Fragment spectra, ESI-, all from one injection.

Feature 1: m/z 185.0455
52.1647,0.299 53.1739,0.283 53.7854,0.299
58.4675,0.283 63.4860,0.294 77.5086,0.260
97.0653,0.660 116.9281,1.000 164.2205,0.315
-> Ion formula probably C8H9O5-. Much of the strong signal is not assigned to this ion. The spectrum may be mixed. Eluted at 5.0 min. CE 35.

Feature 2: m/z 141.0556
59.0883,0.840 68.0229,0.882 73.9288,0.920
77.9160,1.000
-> Ion formula probably C7H9O3-. This scan alone may not settle the call. Much of the strong signal is not assigned to this ion. The spectrum may be mixed. Eluted at 5.1 min. CE 35.

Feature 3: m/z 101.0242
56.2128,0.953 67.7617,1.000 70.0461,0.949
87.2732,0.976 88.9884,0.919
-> Ion formula probably C4H5O3-. Possibly formed in the source. Much of the strong signal is not assigned to this ion. Eluted at 5.1 min. CE 35.

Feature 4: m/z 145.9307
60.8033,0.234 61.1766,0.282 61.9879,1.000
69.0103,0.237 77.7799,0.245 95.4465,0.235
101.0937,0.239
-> Likely inorganic or metal-containing ion. This scan alone may not settle the call. Confidence 0.78. Eluted at 5.1 min. CE 35.

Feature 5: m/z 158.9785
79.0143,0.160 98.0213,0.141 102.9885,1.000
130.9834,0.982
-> Reads as magnesium adduct ion (MgC3H3O6-). This scan alone may not settle the call. Confidence 0.84. Eluted at 5.1 min. CE 35.

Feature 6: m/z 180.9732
92.9196,0.384 92.9933,0.407 99.9003,0.101
112.9854,1.000[C2F3O2-] 136.9833,0.358[C2HF3NaO2-]
-> Tentatively Trifluoroacetic acid, O=C(O)C(F)(F)F (C2HF3O2, [M-H+HCOONa]-). Another ion of the same compound would help confirm this. Confidence 0.68. Eluted at 5.1 min. CE 35.

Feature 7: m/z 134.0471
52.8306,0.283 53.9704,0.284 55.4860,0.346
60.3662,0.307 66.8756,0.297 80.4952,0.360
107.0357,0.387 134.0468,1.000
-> Ion formula probably C5H4N5-. This scan alone may not settle the call. Much of the strong signal is not assigned to this ion. Eluted at 5.1 min. CE 35.

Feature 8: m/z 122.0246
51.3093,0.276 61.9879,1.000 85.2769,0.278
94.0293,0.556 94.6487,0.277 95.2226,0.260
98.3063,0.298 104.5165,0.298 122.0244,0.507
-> Ion formula probably C6H4NO2-. Much of the strong signal is not assigned to this ion. Eluted at 5.1 min. CE 35.

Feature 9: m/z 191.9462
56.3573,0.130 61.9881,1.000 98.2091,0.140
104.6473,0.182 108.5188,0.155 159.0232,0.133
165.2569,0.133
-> Likely inorganic or metal-containing ion. This scan alone may not settle the call. Confidence 0.78. Eluted at 5.2 min. CE 35.

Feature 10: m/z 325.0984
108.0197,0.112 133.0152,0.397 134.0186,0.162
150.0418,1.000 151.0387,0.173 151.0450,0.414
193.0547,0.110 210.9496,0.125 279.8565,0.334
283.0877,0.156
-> C12H14N5O6-; most likely C12H15N5O6 as [M-H]-. No structure assigned. The selected precursor is its M+1 isotope peak. Confidence 0.93. Eluted at 5.2 min. CE 35.

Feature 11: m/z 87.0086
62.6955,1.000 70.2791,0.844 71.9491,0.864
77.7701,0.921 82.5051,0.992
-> Composition C3H3O3-; not identified further. Possibly formed in the source. Much of the strong signal is not assigned to this ion. Eluted at 5.2 min. CE 35.

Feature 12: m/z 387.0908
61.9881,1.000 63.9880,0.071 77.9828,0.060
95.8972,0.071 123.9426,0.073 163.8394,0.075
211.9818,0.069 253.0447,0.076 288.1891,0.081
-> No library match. No formula scored well. Eluted at 5.2 min. CE 35.

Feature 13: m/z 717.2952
61.9880,0.124 128.0347,0.169[C5H6NO3-] 238.1187,0.082[C11H16N3O3-]
268.1503,0.078[C9H22N3O6-] 300.1215,0.086[C14H20O7-•] 371.1578,0.115[C15H23N4O7-]
389.1681,0.091[C15H25N4O8-] 457.1936,0.140 699.2868,0.102
717.2949,1.000[precursor]
-> Composition C29H45N6O15-; not identified further. This scan alone may not settle the call. Confidence 0.92. Eluted at 5.2 min. CE 35.

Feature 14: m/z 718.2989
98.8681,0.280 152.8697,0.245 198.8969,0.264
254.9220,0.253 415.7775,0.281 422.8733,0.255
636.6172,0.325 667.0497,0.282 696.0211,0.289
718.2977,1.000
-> Composition C29H45N6O15-; not identified further. The selected precursor is its M+1 isotope peak. Eluted at 5.2 min. CE 35.

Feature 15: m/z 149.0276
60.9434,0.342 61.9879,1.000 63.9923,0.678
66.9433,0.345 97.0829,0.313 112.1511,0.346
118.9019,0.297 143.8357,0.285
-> Likely inorganic or metal-containing ion. Confidence 0.65. Eluted at 5.2 min. CE 35.

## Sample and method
Organism: Vibrio cholerae
Mass spectrometer: Thermo Fusion Orbitrap
Material: bacterial cells
Method: rp neg
Strain: N16961 background
Dataset: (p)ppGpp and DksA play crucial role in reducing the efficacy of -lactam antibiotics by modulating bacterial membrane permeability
